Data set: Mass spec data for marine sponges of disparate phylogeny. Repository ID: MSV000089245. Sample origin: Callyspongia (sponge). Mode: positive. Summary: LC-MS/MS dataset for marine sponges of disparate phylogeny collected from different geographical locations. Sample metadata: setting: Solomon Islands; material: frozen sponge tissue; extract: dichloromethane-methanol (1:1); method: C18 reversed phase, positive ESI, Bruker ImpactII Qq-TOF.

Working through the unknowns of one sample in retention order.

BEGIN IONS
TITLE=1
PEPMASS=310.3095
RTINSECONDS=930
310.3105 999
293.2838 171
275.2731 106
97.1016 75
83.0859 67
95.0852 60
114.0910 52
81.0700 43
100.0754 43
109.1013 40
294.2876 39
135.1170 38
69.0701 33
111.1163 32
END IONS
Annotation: Ion C20H40NO+, likely [M+H]+ of C20H39NO; structure open.
Peak assignments: m/z 310.3105 precursor; m/z 293.2838 C20H37O+ (NH3 lost); m/z 275.2731 C20H35+ (H2O + NH3 lost); m/z 135.1170 C10H15+; m/z 114.0910 C6H12NO+; m/z 111.1163 C8H15+; m/z 109.1013 C8H13+; m/z 100.0754 C5H10NO+; m/z 97.1016 C7H13+; m/z 95.0852 C7H11+; m/z 83.0859 C6H11+; m/z 81.0700 C6H9+; m/z 69.0701 C5H9+

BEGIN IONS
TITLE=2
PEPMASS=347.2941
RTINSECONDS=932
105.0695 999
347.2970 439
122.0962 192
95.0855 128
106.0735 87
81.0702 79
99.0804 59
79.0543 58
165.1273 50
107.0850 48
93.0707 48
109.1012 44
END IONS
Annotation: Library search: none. Candidate ion formulas, none certain: C23H39O2+ (80% of fragment height). If C23H39O2+: main product ions: 165.1273 C11H17O+, 109.1012 C8H13+, 107.0850 C8H11+, 105.0695 C8H9+, 99.0804 C6H11O+, 95.0855 C7H11+, 93.0707 C7H9+, 81.0702 C6H9+, 79.0543 C6H7+.

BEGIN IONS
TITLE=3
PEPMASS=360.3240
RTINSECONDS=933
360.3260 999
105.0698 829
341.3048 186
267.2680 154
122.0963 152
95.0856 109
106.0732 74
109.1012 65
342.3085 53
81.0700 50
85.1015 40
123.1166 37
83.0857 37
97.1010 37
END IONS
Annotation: Tentatively C16 0 N-Acyl 2-phenylethylamine, CCCCCCCCCCCCCCCC(=O)NCCc1ccccc1 or a related isomer (C24H41NO, [M+H]+). Likely class: Fatty Acyls.
Peak assignments: m/z 360.3260 precursor; m/z 267.2680 C18H35O+ (C6H7N lost); m/z 123.1166 C9H15+; m/z 122.0963 C8H12N+; m/z 109.1012 C8H13+; m/z 105.0698 C8H9+; m/z 97.1010 C7H13+; m/z 95.0856 C7H11+; m/z 85.1015 C6H13+; m/z 83.0857 C6H11+; m/z 81.0700 C6H9+
Ranked candidates for C24H41NO [M+H]+: C16 0 N-Acyl 2-phenylethylamine, CCCCCCCCCCCCCCCC(=O)NCCc1ccccc1 (57%); N-[(4-methylphenyl)methyl]hexadecanamide, CCCCCCCCCCCCCCCC(=O)NCc1ccc(C)cc1 (3%); not listed (40%)

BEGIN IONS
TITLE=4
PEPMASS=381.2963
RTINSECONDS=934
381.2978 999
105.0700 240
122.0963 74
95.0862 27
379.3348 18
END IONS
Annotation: A weak lead: MG 18:0, C21H42O4, [M+Na]+. Another ion of the same compound would help confirm this.
Peak assignments: m/z 381.2978 precursor; m/z 105.0700 C8H9+; m/z 95.0862 C7H11+

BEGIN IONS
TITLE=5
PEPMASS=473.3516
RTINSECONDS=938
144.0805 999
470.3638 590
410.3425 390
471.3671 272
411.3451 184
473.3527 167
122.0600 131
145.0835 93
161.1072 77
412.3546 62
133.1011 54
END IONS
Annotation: Ion C32H45N2O+, likely [M+H]+ of C32H44N2O; structure open.

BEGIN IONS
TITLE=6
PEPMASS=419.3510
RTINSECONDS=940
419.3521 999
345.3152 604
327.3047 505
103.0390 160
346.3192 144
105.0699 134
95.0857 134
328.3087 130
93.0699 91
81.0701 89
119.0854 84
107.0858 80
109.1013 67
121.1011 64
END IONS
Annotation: Ion formula probably C27H47O3+.
Peak assignments: m/z 419.3521 precursor; m/z 345.3152 C24H41O+ (C3H6O2 lost); m/z 327.3047 C24H39+ (C3H8O3 lost); m/z 121.1011 C9H13+; m/z 119.0854 C9H11+; m/z 109.1013 C8H13+; m/z 107.0858 C8H11+; m/z 105.0699 C8H9+; m/z 103.0390 C4H7O3+; m/z 95.0857 C7H11+; m/z 93.0699 C7H9+; m/z 81.0701 C6H9+

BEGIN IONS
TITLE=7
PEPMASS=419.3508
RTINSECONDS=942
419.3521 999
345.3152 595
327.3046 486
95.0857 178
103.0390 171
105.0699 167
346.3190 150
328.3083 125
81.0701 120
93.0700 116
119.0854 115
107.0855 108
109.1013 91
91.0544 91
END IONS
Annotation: Ion formula probably C27H47O3+.
Peak assignments: m/z 419.3521 precursor; m/z 345.3152 C24H41O+ (C3H6O2 lost); m/z 327.3046 C24H39+ (C3H8O3 lost); m/z 119.0854 C9H11+; m/z 109.1013 C8H13+; m/z 107.0855 C8H11+; m/z 105.0699 C8H9+; m/z 103.0390 C4H7O3+; m/z 95.0857 C7H11+; m/z 93.0700 C7H9+; m/z 91.0544 C7H7+; m/z 81.0701 C6H9+

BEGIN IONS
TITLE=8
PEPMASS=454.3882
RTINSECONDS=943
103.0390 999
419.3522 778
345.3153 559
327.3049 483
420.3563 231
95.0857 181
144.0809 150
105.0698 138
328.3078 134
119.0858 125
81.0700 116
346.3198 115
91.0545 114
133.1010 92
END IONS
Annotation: A weak lead: MG 24:3, C27H48O4, [M+NH4]+.
Peak assignments: m/z 419.3522 C27H47O3+ (H2O + NH3 lost); m/z 345.3153 C24H41O+; m/z 327.3049 C24H39+; m/z 133.1010 C10H13+; m/z 119.0858 C9H11+; m/z 105.0698 C8H9+; m/z 103.0390 C4H7O3+; m/z 95.0857 C7H11+; m/z 91.0545 C7H7+; m/z 81.0700 C6H9+

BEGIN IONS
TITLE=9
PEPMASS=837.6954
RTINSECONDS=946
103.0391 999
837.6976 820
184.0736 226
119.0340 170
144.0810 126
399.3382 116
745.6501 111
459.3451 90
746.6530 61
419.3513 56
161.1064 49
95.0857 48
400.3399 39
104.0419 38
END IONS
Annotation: Ion formula probably C54H93O6+.
Peak assignments: m/z 837.6976 precursor; m/z 745.6501 C51H85O3+ (C3H8O3 lost); m/z 459.3451 C29H47O4+; m/z 419.3513 C27H47O3+; m/z 184.0736 C9H12O4+•; m/z 119.0340 C4H7O4+; m/z 103.0391 C4H7O3+; m/z 95.0857 C7H11+

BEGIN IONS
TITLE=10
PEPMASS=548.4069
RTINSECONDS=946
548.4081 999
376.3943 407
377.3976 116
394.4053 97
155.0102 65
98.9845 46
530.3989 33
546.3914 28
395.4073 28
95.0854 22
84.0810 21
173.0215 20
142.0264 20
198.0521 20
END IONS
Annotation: Likely the lipid LPE O-24:2 (C29H58NO6P, [M+H]+).
Peak assignments: m/z 548.4081 precursor; m/z 530.3989 C29H57NO5P+ (H2O lost); m/z 394.4053 C26H52NO+; m/z 376.3943 C26H50N+; m/z 198.0521 C5H13NO5P+; m/z 173.0215 C3H10O6P+; m/z 155.0102 C3H8O5P+; m/z 142.0264 C2H9NO4P+; m/z 98.9845 H4O4P+; m/z 95.0854 C7H11+; m/z 84.0810 C5H10N+

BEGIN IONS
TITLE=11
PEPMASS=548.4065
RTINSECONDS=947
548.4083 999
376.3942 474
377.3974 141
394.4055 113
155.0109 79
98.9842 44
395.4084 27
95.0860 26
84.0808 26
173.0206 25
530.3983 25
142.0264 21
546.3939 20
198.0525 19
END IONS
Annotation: Likely the lipid LPE O-24:2 (C29H58NO6P, [M+H]+).
Peak assignments: m/z 548.4083 precursor; m/z 530.3983 C29H57NO5P+ (H2O lost); m/z 394.4055 C26H52NO+; m/z 376.3942 C26H50N+; m/z 198.0525 C5H13NO5P+; m/z 173.0206 C3H10O6P+; m/z 155.0109 C3H8O5P+; m/z 142.0264 C2H9NO4P+; m/z 98.9842 H4O4P+; m/z 95.0860 C7H11+; m/z 84.0808 C5H10N+

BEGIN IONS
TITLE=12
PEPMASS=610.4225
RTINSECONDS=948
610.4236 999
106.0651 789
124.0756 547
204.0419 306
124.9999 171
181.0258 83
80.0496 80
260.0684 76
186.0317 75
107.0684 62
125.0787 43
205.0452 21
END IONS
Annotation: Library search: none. No confident formula. By mass alone: 106.0651 C7H8N+, 80.0496 C5H6N+.

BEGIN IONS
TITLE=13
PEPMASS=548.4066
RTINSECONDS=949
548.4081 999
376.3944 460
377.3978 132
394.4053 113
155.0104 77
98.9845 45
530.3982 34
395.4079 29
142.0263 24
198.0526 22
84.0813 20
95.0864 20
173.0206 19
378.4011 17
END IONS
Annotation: Likely the lipid LPE O-24:2 (C29H58NO6P, [M+H]+).
Peak assignments: m/z 548.4081 precursor; m/z 530.3982 C29H57NO5P+ (H2O lost); m/z 394.4053 C26H52NO+; m/z 376.3944 C26H50N+; m/z 198.0526 C5H13NO5P+; m/z 173.0206 C3H10O6P+; m/z 155.0104 C3H8O5P+; m/z 142.0263 C2H9NO4P+; m/z 98.9845 H4O4P+; m/z 84.0813 C5H10N+

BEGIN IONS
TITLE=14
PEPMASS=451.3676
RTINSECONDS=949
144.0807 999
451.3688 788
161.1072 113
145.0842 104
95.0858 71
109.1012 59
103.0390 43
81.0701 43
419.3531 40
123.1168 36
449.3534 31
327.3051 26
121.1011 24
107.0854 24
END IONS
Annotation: Ion C30H47N2O+, likely [M+H]+ of C30H46N2O; structure open.
Peak assignments: m/z 451.3688 precursor; m/z 161.1072 C10H13N2+; m/z 144.0807 C10H10N+; m/z 109.1012 C8H13+; m/z 95.0858 C7H11+; m/z 81.0701 C6H9+

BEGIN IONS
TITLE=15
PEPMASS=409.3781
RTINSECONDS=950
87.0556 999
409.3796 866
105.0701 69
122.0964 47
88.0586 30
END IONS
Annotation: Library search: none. Candidate ion formulas, none certain: C25H49N2O2+ (91% of fragment height). If C25H49N2O2+: peaks explained: 122.0964 C8H12N+, 105.0701 C8H9+, 87.0556 C3H7N2O+.

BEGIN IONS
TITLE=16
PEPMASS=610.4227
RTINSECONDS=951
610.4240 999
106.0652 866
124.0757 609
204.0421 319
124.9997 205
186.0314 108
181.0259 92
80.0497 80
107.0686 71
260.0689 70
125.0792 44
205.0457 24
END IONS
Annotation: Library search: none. No confident formula. By mass alone: 124.0757 C7H10NO+, 106.0652 C7H8N+, 80.0497 C5H6N+.

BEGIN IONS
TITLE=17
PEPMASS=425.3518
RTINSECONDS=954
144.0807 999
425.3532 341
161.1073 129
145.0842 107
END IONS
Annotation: A weak lead: FA 18:1 amide of tryptamine, C28H44N2O, [M+H]+.
Peak assignments: m/z 425.3532 precursor; m/z 161.1073 C10H13N2+; m/z 144.0807 C10H10N+

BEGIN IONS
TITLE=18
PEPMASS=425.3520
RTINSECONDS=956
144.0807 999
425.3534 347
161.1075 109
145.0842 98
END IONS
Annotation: A weak lead: FA 18:1 amide of tryptamine, C28H44N2O, [M+H]+.
Peak assignments: m/z 425.3534 precursor; m/z 161.1075 C10H13N2+; m/z 144.0807 C10H10N+

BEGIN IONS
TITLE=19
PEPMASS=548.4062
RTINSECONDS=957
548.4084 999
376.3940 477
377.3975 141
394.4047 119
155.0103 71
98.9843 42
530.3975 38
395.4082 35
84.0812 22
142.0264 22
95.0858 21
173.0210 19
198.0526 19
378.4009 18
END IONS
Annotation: Likely the lipid LPE O-24:2 (C29H58NO6P, [M+H]+).
Peak assignments: m/z 548.4084 precursor; m/z 530.3975 C29H57NO5P+ (H2O lost); m/z 394.4047 C26H52NO+; m/z 376.3940 C26H50N+; m/z 155.0103 C3H8O5P+; m/z 142.0264 C2H9NO4P+; m/z 98.9843 H4O4P+; m/z 95.0858 C7H11+; m/z 84.0812 C5H10N+

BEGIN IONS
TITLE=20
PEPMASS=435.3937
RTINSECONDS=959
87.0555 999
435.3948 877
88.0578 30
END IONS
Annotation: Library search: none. Candidate ion formulas, none certain: C27H51N2O2+ (81% of fragment height). If right, neutral C27H50N2O2, [M+H]+. By mass alone: 87.0555 C3H7N2O+.

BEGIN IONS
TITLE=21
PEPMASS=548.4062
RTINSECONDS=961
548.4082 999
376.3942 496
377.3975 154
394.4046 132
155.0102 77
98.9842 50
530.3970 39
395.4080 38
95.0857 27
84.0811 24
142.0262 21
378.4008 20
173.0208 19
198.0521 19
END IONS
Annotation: Likely the lipid LPE O-24:2 (C29H58NO6P, [M+H]+).
Peak assignments: m/z 548.4082 precursor; m/z 530.3970 C29H57NO5P+ (H2O lost); m/z 394.4046 C26H52NO+; m/z 376.3942 C26H50N+; m/z 155.0102 C3H8O5P+; m/z 142.0262 C2H9NO4P+; m/z 98.9842 H4O4P+; m/z 95.0857 C7H11+; m/z 84.0811 C5H10N+

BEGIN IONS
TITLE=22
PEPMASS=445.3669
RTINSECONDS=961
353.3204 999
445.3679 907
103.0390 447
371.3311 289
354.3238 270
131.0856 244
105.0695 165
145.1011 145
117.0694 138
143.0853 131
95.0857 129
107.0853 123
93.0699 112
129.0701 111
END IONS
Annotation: Ion formula probably C29H49O3+. This spectrum alone may not be enough to confirm it.
Peak assignments: m/z 445.3679 precursor; m/z 371.3311 C26H43O+ (C3H6O2 lost); m/z 353.3204 C26H41+ (C3H8O3 lost); m/z 145.1011 C11H13+; m/z 143.0853 C11H11+; m/z 131.0856 C10H11+; m/z 129.0701 C10H9+; m/z 117.0694 C9H9+; m/z 107.0853 C8H11+; m/z 105.0695 C8H9+; m/z 103.0390 C4H7O3+; m/z 95.0857 C7H11+; m/z 93.0699 C7H9+

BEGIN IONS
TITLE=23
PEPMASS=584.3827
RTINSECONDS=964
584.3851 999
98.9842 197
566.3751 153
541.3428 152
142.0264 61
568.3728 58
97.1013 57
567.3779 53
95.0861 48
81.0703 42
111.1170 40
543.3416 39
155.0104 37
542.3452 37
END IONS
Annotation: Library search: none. Candidate ion formulas, none certain: C28H60NO7P2+ (85% of fragment height). If right, neutral C28H59NO7P2, [M+H]+. If C28H60NO7P2+: assigned ions: 566.3751 C28H58NO6P2+, 541.3428 C26H55O7P2+, 142.0264 C2H9NO4P+, 111.1170 C8H15+, 98.9842 H4O4P+, 97.1013 C7H13+, 95.0861 C7H11+, 81.0703 C6H9+. Neutral losses: H2O to 566.3751.

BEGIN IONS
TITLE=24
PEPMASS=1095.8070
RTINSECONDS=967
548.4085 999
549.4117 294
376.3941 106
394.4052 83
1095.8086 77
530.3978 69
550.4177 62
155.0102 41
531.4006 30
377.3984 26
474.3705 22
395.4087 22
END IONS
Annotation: Ion formula probably C65H112N2O9P+. Much of the strong signal is not assigned to this ion.

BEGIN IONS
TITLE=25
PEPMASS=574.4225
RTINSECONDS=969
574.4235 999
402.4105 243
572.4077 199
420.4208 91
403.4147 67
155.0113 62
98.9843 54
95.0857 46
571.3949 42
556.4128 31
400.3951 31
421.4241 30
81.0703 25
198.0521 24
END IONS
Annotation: A weak lead: LPE O-26:3, C31H60NO6P, [M+H]+.
Peak assignments: m/z 574.4235 precursor; m/z 556.4128 C31H59NO5P+ (H2O lost); m/z 420.4208 C28H54NO+; m/z 402.4105 C28H52N+; m/z 400.3951 C28H50N+; m/z 198.0521 C5H13NO5P+; m/z 98.9843 H4O4P+; m/z 95.0857 C7H11+; m/z 81.0703 C6H9+

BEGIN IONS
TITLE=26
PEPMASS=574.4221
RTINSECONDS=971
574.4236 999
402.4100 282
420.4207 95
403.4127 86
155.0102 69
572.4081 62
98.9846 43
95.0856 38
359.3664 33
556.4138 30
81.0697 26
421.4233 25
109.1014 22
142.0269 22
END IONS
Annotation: A weak lead: LPE O-26:3, C31H60NO6P, [M+H]+.
Peak assignments: m/z 574.4236 precursor; m/z 556.4138 C31H59NO5P+ (H2O lost); m/z 420.4207 C28H54NO+; m/z 402.4100 C28H52N+; m/z 359.3664 C26H47+; m/z 155.0102 C3H8O5P+; m/z 142.0269 C2H9NO4P+; m/z 109.1014 C8H13+; m/z 98.9846 H4O4P+; m/z 95.0856 C7H11+; m/z 81.0697 C6H9+

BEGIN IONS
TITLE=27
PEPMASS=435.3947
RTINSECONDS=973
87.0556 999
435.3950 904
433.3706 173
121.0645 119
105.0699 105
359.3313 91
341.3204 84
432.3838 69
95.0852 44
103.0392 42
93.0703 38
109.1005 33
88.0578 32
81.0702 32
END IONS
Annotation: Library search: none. Candidate ion formulas, none certain: C27H51N2O2+ (73% of fragment height). By mass alone: 105.0699 C8H9+, 87.0556 C3H7N2O+.

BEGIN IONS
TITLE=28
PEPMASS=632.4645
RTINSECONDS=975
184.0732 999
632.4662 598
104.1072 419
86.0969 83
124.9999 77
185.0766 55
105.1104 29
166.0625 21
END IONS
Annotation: Likely the lipid LPC 26:2 (C34H66NO7P, [M+H]+).
Peak assignments: m/z 632.4662 precursor; m/z 184.0732 C5H15NO4P+; m/z 124.9999 C2H6O4P+; m/z 104.1072 C5H14NO+; m/z 86.0969 C5H12N+

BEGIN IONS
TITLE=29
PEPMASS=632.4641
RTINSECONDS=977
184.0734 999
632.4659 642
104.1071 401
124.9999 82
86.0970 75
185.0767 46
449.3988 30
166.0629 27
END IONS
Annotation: Likely the lipid LPC 26:2 (C34H66NO7P, [M+H]+).
Peak assignments: m/z 632.4659 precursor; m/z 184.0734 C5H15NO4P+; m/z 124.9999 C2H6O4P+; m/z 104.1071 C5H14NO+; m/z 86.0970 C5H12N+
